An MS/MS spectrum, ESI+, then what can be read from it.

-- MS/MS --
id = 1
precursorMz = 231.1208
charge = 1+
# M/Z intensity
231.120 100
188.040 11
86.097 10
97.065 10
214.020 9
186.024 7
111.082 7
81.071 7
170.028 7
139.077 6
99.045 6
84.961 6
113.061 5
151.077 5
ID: Fragments with one fitting formula: 86.097 C5H12N+. Elutes at 1.1 min.

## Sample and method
Listed for the study as a whole: Homo sapiens, environmental samples
Acquired on: Orbitrap (Q-Exactive)
Preparation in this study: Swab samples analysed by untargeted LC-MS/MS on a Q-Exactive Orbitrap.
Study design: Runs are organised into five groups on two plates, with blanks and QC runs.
Material: swab
Repository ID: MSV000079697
